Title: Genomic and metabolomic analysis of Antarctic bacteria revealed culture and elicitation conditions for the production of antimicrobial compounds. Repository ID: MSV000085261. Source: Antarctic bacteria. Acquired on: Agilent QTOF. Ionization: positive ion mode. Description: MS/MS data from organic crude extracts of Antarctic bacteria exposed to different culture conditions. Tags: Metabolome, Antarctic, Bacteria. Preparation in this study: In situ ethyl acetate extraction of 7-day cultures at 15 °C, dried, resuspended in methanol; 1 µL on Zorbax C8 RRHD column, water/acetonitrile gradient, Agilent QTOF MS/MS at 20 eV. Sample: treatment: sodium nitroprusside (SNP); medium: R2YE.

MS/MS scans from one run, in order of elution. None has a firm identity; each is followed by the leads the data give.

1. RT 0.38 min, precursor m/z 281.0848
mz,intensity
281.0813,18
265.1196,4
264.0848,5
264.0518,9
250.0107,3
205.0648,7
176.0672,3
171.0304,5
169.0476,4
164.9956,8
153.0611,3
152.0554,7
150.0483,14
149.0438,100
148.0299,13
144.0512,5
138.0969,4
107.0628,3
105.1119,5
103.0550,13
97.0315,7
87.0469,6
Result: Mass differences fit C5H8O4 to 149.0438.

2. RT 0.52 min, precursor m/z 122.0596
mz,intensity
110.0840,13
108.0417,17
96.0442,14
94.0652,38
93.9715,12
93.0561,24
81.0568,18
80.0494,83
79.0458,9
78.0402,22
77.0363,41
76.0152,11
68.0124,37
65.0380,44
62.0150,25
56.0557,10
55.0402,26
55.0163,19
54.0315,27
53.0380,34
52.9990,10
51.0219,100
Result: C7H8NO+; most likely C7H7NO as [M+H]+. No structure assigned.
Assigned peaks: 96.0442 = C5H6NO+ loss of C2H2; 94.0652 = C6H8N+ loss of CO; 80.0494 = C5H6N+ loss of C2H2O; 68.0124 = C3H2NO+ loss of C4H6; 65.0380 = C5H5+ loss of C2H3NO; 55.0163 = C3H3O+ loss of C4H5N; 53.0380 = C4H5+ loss of C3H3NO; 51.0219 = C4H3+ loss of C3H5NO

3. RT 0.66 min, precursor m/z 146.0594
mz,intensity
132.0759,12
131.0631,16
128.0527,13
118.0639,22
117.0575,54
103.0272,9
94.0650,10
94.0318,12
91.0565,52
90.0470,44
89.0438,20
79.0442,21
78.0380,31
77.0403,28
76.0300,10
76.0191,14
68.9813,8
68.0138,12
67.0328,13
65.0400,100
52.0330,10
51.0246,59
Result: Composition C9H8NO+; not identified further. A better scan would help confirm this. Much of the strong signal is not assigned to this ion.

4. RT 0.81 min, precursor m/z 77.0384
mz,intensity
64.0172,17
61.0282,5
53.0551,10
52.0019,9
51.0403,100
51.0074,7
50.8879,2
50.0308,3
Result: Composition C6H5+; not identified further. Another ion of the same compound would help confirm this. Much of the strong signal is not assigned to this ion.

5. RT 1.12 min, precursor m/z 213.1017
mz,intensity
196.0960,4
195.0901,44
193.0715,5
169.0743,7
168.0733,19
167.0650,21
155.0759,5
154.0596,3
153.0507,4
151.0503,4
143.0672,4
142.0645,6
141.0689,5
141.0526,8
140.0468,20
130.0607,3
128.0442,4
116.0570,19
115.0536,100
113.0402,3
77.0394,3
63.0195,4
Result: C13H13N2O+; most likely C13H12N2O as [M+H]+. No structure assigned. A better scan would help confirm this.
Chance of each structure for C13H12N2O [M+H]+: Cordysinin C, CC(O)c1nccc2c1[nH]c1ccccc12 (13%); 2-(1H-perimidin-2-yl)ethanol, OCCC1=Nc2cccc3cccc(c23)N1 (4%); 2-(9H-beta-Carbolin-1-yl)ethanol, OCCc1nccc2c1[nH]c1ccccc12 (4%); something else (79%)
Assigned peaks: 195.0901 = C13H11N2+ loss of H2O; 142.0645 = C10H8N+ loss of C3H5NO; 141.0689 = C11H9+ loss of C2H4N2O; 115.0536 = C9H7+ loss of C4H6N2O

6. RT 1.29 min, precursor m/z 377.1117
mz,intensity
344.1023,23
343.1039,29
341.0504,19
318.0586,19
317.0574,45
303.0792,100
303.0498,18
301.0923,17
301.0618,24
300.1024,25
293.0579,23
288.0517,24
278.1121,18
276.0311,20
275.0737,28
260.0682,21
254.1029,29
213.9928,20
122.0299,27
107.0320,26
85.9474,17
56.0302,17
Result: By mass alone: 107.0320 C3H7O4+.

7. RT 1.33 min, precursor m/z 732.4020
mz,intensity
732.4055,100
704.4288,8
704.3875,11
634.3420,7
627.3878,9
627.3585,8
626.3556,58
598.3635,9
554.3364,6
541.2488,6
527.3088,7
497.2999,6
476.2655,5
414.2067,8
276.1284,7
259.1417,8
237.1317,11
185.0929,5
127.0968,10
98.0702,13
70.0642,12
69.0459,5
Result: By mass alone: 70.0642 C4H8N+, 69.0459 C3H5N2+. Possible markers: 70.0642 (proline immonium).

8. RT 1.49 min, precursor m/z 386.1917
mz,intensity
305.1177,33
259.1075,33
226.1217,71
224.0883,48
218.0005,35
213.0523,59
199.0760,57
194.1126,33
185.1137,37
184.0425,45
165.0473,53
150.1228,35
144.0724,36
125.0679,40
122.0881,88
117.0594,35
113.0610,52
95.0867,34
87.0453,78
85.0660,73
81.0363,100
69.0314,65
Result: C20H29NNaO5+; most likely C20H29NO5 as [M+Na]+. No structure assigned. A better scan would help confirm this.
Chance of each structure for C20H29NO5 [M+Na]+: CC(C=CC(=O)O)C(O)C(C)CC(C)C(O)CC(=O)c1ccc(N)cc1 (35%); something else (65%)
Assigned peaks: 224.0883 = C9H15NNaO4+; 213.0523 = C11H10NaO3+; 199.0760 = C13H11O2+; 194.1126 = C9H17NNaO2+; 185.1137 = C8H18NaO3+; 95.0867 = C7H11+; 87.0453 = C4H7O2+; 85.0660 = C5H9O+; 69.0314 = C2H6NaO+

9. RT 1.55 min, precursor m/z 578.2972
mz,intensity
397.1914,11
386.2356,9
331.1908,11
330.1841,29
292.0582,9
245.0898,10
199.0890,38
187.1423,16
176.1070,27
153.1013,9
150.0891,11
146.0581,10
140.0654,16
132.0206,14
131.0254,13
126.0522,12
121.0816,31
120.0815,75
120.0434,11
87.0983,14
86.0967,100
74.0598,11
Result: By mass alone: 86.0967 C5H12N+, 74.0598 C3H8NO+. Possible markers: 86.0967 (leucine or isoleucine immonium).

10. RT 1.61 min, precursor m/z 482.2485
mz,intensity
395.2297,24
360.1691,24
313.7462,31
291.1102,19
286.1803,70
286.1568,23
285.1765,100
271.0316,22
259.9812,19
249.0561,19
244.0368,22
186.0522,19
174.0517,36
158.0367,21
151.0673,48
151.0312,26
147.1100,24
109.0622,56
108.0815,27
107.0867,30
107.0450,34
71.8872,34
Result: By mass alone: 108.0815 C7H10N+, 107.0867 C8H11+.

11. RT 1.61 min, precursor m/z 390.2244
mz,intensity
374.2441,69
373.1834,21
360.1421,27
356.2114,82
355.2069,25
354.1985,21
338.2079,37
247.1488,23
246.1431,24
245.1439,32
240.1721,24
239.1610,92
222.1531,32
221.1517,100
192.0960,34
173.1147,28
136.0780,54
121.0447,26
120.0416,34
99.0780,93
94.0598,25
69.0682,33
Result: By mass alone: 69.0682 C5H9+.

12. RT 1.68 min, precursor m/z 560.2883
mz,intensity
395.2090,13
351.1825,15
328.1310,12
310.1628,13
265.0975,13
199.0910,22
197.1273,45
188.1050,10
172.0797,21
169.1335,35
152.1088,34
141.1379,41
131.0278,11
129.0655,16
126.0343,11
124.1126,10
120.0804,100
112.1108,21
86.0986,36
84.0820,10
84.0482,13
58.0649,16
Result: By mass alone: 141.1379 C8H17N2+, 124.1126 C8H14N+, 112.1108 C7H14N+, 84.0820 C5H10N+, 58.0649 C3H8N+.

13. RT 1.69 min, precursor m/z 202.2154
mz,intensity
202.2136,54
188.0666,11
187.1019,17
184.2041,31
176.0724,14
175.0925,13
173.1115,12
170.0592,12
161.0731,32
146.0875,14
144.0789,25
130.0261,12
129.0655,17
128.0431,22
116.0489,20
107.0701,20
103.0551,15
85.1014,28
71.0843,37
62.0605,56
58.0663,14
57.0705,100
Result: C12H28NO+; most likely C12H27NO as [M+H]+. No structure assigned.

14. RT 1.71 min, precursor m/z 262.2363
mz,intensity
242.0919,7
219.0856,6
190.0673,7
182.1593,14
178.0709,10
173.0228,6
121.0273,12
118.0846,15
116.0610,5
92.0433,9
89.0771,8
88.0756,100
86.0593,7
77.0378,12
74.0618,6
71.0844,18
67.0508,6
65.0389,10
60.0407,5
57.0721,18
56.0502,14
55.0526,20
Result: Best ion formula, uncertain: C14H32NO3+.
Assigned peaks: 118.0846 = C5H12NO2+; 88.0756 = C4H10NO+; 86.0593 = C4H8NO+; 77.0378 = C6H5+; 71.0844 = C5H11+; 65.0389 = C5H5+; 56.0502 = C3H6N+; 55.0526 = C4H7+

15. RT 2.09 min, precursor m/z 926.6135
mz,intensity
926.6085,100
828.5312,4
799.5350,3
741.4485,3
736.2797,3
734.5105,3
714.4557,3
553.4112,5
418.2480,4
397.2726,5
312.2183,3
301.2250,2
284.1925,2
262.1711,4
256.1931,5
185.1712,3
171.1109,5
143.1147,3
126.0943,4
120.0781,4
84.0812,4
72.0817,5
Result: By mass alone: 84.0812 C5H10N+, 72.0817 C4H10N+. Possible markers: 84.0812 (lysine or pipecolate immonium).

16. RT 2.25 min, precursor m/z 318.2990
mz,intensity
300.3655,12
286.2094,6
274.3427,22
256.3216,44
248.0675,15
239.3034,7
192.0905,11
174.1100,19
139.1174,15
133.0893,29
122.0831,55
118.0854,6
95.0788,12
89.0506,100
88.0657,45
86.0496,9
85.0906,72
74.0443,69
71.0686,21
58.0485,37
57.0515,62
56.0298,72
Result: Best ion formula, uncertain: C18H40NO3+. A better scan would help confirm this. Much of the strong signal is not assigned to this ion.

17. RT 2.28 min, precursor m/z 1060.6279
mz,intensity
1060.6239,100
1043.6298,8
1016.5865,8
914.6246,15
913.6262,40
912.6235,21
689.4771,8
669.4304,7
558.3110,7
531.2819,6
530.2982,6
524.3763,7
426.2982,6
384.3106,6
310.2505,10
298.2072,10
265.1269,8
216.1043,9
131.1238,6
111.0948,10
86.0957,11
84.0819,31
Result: By mass alone: 86.0957 C5H12N+, 84.0819 C5H10N+. Possible markers: 86.0957 (leucine or isoleucine immonium), 84.0819 (lysine or pipecolate immonium).

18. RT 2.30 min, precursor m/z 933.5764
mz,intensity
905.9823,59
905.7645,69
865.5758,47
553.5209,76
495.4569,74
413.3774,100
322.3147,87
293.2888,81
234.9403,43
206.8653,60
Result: Best ion formula, uncertain: C44H89N2O14P2+. What was isolated is the M+2 isotope of that ion.

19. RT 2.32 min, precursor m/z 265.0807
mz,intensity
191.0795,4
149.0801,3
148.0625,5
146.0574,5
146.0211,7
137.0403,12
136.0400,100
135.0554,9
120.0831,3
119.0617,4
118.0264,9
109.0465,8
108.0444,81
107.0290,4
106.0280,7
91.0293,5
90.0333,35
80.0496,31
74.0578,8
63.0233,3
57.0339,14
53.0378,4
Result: Composition C12H13N2O5+; not identified further. A better scan would help confirm this.
Chance of each structure: CC1OC(=O)C1NC(=O)c1cccc(NC=O)c1O as [M+H]+ (in silico) (7%); Streptomyceamide B, CC1OC(=O)c2cccc(NC=O)c2OC(=O)C1N as [M+H]+ (6%); N-(3-formamido-2-hydroxybenzoyl)-l-threonine, CC(O)C(NC(=O)c1cccc(NC=O)c1O)C(=O)O as [M+H-H2O]+ (6%); CC1OC(c2cccc(NC=O)c2O)=NC1C(=O)O as [M+H]+ (in silico) (5%); something else (76%)
Assigned peaks: 191.0795 = C10H11N2O2+ loss of C2H2O3; 136.0400 = C7H6NO2+; 135.0554 = C7H7N2O+; 108.0444 = C6H6NO+; 106.0280 = C6H4NO+; 91.0293 = C5H3N2+; 90.0333 = C6H4N+; 80.0496 = C5H6N+; 57.0339 = C3H5O+; 53.0378 = C4H5+

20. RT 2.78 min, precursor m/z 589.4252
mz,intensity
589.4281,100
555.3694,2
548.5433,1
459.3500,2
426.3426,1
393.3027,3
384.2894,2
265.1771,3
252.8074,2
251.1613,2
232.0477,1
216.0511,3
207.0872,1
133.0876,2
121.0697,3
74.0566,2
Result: Best ion formula, uncertain: C30H62NaO9+. Another ion of the same compound would help confirm this.

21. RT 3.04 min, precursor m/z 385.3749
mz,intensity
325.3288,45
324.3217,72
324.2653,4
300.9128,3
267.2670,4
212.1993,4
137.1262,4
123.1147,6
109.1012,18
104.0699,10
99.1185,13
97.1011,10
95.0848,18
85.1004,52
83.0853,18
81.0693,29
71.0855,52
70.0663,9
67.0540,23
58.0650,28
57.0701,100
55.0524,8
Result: Best ion formula, uncertain: C23H49N2O2+. A better scan would help confirm this.
Chance of each structure for C23H48N2O2 [M+H]+: N,N-dimethyl-3-(octadecanoylamino)propan-1-amine oxide, CCCCCCCCCCCCCCCCCC(=O)NCCC[N+](C)(C)[O-] (31%); something else (69%)
Assigned peaks: 324.3217 = C21H42NO+ loss of C2H7NO; 267.2670 = C18H35O+; 212.1993 = C13H26NO+; 109.1012 = C8H13+; 104.0699 = C4H10NO2+; 97.1011 = C7H13+; 95.0848 = C7H11+; 85.1004 = C6H13+; 83.0853 = C6H11+; 81.0693 = C6H9+; 71.0855 = C5H11+; 70.0663 = C4H8N+; 67.0540 = C5H7+; 58.0650 = C3H8N+; 57.0701 = C4H9+; 55.0524 = C4H7+

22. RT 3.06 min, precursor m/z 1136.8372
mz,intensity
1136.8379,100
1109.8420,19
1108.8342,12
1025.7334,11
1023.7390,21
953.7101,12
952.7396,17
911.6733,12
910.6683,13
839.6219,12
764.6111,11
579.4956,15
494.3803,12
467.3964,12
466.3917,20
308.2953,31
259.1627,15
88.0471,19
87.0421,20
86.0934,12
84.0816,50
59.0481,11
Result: By mass alone: 87.0421 C4H7O2+, 84.0816 C5H10N+, 59.0481 C3H7O+. Possible markers: 84.0816 (lysine or pipecolate immonium).

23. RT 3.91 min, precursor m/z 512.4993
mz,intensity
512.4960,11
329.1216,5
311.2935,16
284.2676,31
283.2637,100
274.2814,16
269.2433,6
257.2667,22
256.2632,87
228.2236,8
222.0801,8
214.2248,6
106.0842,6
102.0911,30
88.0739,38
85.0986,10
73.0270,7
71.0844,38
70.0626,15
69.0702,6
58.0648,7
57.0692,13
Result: Composition C32H66NO3+; not identified further. A better scan would help confirm this.
Assigned peaks: 512.4960 = C32H66NO3+ precursor; 311.2935 = C20H39O2+; 283.2637 = C18H35O2+; 256.2632 = C16H34NO+; 73.0270 = C3H5O2+; 71.0844 = C5H11+; 69.0702 = C5H9+; 57.0692 = C4H9+
